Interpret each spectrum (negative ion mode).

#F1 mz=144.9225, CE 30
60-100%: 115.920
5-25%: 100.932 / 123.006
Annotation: Likely inorganic or metal-containing ion. A better scan would help confirm this. Confidence 0.78. It comes off at 14.9 min.

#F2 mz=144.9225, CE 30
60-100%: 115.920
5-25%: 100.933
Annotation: Likely inorganic or metal-containing ion. Confidence 0.80. It comes off at 14.9 min.

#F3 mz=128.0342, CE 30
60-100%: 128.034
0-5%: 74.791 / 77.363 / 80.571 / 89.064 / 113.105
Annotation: Tentative composition C5H6NO3-. A better scan would help confirm this. It comes off at 14.9 min.

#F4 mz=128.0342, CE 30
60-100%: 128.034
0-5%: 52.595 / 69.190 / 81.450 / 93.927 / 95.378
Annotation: The ion is C5H6NO3-. A better scan would help confirm this. It comes off at 14.9 min.

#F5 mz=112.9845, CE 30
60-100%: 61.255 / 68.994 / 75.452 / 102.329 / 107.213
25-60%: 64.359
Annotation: The ion is C2F3O2-. A better scan would help confirm this. Some main peaks are unassigned, so the spectrum may be mixed. It comes off at 15.0 min.

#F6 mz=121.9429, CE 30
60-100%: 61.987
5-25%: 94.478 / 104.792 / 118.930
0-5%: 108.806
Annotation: Likely inorganic or metal-containing ion. A better scan would help confirm this. Confidence 0.78. It comes off at 14.9 min.

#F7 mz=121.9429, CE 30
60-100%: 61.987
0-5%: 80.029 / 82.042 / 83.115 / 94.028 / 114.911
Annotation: Likely inorganic or metal-containing ion. A better scan would help confirm this. Confidence 0.78. It comes off at 14.9 min.

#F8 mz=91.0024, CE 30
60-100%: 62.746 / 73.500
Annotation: Likely inorganic or metal-containing ion. A better scan would help confirm this. Confidence 0.78. It comes off at 14.9 min.

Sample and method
Organism: Arabidopsis thaliana
Mass spectrometer: Thermo Q Exactive HF hybrid Orbitrap
Preparation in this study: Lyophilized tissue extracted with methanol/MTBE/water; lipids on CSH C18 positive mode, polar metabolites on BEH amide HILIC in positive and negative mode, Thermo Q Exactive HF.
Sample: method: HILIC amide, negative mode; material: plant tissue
Study: Arabidopsis Nit1 knockout metabolomics
